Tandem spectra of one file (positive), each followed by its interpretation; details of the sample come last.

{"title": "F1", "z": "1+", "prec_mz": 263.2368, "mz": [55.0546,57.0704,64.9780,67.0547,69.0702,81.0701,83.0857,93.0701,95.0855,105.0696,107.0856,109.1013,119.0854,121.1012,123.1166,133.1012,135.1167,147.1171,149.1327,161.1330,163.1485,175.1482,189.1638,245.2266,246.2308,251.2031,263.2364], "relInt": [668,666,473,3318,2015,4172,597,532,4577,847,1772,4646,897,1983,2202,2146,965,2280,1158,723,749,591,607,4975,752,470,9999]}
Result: Composition C18H31O+; not identified further. Retention 7.4 min.
Peaks:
  263.2364 = precursor
  245.2266 = C18H29+ loss of H2O
  189.1638 = C14H21+ loss of C4H10O
  175.1482 = C13H19+ loss of C5H12O
  163.1485 = C12H19+
  161.1330 = C12H17+
  149.1327 = C11H17+
  147.1171 = C11H15+
  135.1167 = C10H15+
  133.1012 = C10H13+
  123.1166 = C9H15+
  121.1012 = C9H13+
  119.0854 = C9H11+
  109.1013 = C8H13+
  107.0856 = C8H11+
  105.0696 = C8H9+
  95.0855 = C7H11+
  93.0701 = C7H9+
  83.0857 = C6H11+
  81.0701 = C6H9+
  69.0702 = C5H9+
  67.0547 = C5H7+
  57.0704 = C4H9+
  55.0546 = C4H7+

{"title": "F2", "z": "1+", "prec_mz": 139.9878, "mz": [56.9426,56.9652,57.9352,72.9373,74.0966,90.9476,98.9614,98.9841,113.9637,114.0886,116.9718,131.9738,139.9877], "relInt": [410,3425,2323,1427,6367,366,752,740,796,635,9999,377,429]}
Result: Reads as inorganic or metal-containing ion. Retention 7.4 min.

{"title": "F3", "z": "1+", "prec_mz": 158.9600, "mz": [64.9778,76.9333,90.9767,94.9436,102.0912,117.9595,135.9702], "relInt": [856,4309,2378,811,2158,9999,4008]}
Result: Reads as inorganic or metal-containing ion. Retention 7.4 min.

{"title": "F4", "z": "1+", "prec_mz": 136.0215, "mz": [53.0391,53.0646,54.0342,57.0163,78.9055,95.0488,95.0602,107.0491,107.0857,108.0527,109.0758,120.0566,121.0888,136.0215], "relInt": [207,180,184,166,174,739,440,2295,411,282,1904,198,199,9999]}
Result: Reads as inorganic or metal-containing ion. This scan alone may not settle the call. Retention 7.5 min.

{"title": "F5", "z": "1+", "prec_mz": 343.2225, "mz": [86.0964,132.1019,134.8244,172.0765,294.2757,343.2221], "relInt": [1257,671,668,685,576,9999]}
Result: C17H31N2O5+; most likely C17H30N2O5 as [M+H]+. No structure assigned. Retention 7.5 min.
Possible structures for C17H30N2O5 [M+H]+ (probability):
  Aloxistatin, CCOC(=O)C1OC1C(=O)NC(CC(C)C)C(=O)NCCC(C)C: 12%
  other: 88%
Peaks:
  343.2221 = precursor
  172.0765 = C11H10NO+
  132.1019 = C6H14NO2+
  86.0964 = C5H12N+

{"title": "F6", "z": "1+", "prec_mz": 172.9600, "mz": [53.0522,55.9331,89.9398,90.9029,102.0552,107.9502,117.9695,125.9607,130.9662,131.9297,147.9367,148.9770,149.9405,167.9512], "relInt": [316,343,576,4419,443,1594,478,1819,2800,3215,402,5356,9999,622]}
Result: Reads as inorganic or metal-containing ion. Retention 7.5 min.

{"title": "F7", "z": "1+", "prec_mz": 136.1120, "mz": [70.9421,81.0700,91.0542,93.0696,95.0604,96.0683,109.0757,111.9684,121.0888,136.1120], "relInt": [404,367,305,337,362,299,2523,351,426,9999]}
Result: Composition C9H14N+; not identified further. Retention 7.5 min.

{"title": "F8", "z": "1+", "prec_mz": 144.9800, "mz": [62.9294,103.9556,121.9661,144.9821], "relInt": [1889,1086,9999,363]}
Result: Reads as inorganic or metal-containing ion. This scan alone may not settle the call. Retention 7.5 min.

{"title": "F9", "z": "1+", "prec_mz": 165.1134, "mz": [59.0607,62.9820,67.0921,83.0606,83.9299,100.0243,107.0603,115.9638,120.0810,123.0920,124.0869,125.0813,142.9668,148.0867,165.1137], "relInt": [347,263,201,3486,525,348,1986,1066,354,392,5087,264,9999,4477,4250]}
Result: Tentative composition C8H13N4+. Retention 7.6 min.
Peaks:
  165.1137 = precursor
  148.0867 = C8H10N3+ loss of NH3
  124.0869 = C6H10N3+ loss of C2H3N
  107.0603 = C6H7N2+ loss of C2H6N2
  83.0606 = C4H7N2+ loss of C4H6N2

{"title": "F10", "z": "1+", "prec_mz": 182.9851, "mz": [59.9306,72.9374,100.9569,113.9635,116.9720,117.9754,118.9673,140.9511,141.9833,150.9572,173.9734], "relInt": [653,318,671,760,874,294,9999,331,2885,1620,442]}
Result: Reads as inorganic or metal-containing ion. Retention 7.6 min.

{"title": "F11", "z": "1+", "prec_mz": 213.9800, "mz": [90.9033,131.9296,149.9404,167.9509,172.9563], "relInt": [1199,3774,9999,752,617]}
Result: Reads as inorganic or metal-containing ion. Retention 7.6 min.

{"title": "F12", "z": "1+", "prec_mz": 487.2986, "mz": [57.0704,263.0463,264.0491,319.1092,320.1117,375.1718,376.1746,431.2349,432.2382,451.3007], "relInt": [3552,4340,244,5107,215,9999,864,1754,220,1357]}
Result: Tentatively CC(C)(C)c1cc2c(c(C(C)(C)C)c1)OP(=O)(O)Oc1c(cc(C(C)(C)C)cc1C(C)(C)C)C2 (C29H43O4P, [M+H]+). Retention 7.6 min.
Possible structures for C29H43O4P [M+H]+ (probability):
  CC(C)(C)c1cc2c(c(C(C)(C)C)c1)OP(=O)(O)Oc1c(cc(C(C)(C)C)cc1C(C)(C)C)C2: 52%
  CC(C)(C)c1ccc2c(C(C)(C)C)c1Cc1c(C(C)(C)C)ccc(c1C(C)(C)C)OP(=O)(O)O2: 4%
  COP1(=O)Oc2c(cc(C(C)(C)C)cc2C(C)(C)C)-c2cc(C(C)(C)C)cc(C(C)(C)C)c2O1: 4%
  CC(C)(C)c1cc2c(c(C(C)(C)C)c1)Cc1c(cc(C(C)(C)C)cc1C(C)(C)C)OP(=O)(O)O2: 4%
  other: 36%
Peaks:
  431.2349 = C25H36O4P+ loss of C4H8
  375.1718 = C21H28O4P+
  319.1092 = C17H20O4P+
  263.0463 = C13H12O4P+
  57.0704 = C4H9+

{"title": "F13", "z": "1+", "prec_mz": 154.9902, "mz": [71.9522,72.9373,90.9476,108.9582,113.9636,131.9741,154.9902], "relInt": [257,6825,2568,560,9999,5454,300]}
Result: Reads as inorganic or metal-containing ion. Retention 7.7 min.

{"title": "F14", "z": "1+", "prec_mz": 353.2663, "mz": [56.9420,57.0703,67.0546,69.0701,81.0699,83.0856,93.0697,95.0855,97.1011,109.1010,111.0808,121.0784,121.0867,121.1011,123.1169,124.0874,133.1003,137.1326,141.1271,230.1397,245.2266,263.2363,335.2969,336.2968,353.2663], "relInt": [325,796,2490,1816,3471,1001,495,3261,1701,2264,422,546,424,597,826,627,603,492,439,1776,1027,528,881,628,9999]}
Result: Tentative composition C19H38NaO4+. Retention 7.7 min.
Peaks:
  353.2663 = precursor
  263.2363 = C18H31O+ loss of CH7NaO3
  245.2266 = C18H29+
  141.1271 = C9H17O+
  137.1326 = C10H17+
  133.1003 = C10H13+
  123.1169 = C9H15+
  121.1011 = C9H13+
  121.0867 = C5H13O3+
  111.0808 = C7H11O+
  109.1010 = C8H13+
  97.1011 = C7H13+
  95.0855 = C7H11+
  93.0697 = C7H9+
  83.0856 = C6H11+
  81.0699 = C6H9+
  69.0701 = C5H9+
  67.0546 = C5H7+
  57.0703 = C4H9+

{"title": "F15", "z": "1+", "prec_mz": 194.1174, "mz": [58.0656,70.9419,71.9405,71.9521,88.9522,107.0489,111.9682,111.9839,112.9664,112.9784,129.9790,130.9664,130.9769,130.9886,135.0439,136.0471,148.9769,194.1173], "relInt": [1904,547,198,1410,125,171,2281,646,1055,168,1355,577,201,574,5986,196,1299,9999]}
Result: Tentatively (4-carboxyphenyl)methyl-trimethylazanium, C[N+](C)(C)Cc1ccc(C(=O)O)cc1 (C11H16NO2, [M]+). Retention 7.8 min.

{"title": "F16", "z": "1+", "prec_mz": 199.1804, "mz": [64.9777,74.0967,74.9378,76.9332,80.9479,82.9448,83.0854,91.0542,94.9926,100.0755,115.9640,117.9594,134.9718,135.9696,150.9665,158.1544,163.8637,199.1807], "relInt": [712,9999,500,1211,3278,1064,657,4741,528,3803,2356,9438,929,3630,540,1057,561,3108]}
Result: Composition C11H23N2O+; not identified further. This scan alone may not settle the call. Retention 7.8 min.

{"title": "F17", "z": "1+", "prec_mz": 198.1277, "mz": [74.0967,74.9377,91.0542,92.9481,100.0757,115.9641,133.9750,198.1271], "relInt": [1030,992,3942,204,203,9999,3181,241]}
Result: Composition C14H16N+; not identified further. Some main peaks are unassigned, so the spectrum may be mixed. Retention 7.8 min.

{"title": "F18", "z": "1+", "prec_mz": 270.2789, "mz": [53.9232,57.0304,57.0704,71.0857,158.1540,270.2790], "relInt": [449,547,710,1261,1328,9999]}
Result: C17H36NO+; most likely C17H35NO as [M+H]+. No structure assigned. Retention 7.8 min.
Possible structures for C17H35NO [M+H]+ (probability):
  N-octylnonanamide, CCCCCCCCNC(=O)CCCCCCCC: 30%
  7-methyl-N-octyloctanamide, CCCCCCCCNC(=O)CCCCCC(C)C: 11%
  other: 59%
Peaks:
  270.2790 = precursor
  158.1540 = C9H20NO+
  71.0857 = C5H11+
  57.0704 = C4H9+

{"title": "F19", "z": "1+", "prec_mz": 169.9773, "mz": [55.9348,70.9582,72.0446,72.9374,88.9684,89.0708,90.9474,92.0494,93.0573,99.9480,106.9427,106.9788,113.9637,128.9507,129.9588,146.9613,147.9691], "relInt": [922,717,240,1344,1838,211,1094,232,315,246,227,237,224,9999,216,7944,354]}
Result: Reads as inorganic or metal-containing ion. Retention 7.9 min.

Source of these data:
Organism or sample type: Homo sapiens
Mass spectrometer: Q Exactive
Method: C18 positive mode Q Exactive
Sampling clock time: 11:15
Time: Visit1
Clinical group: sleep deprivation
Material: blood plasma
Extract: methanol-water (4:1)
Title: ONR Primary - Human-Plasma
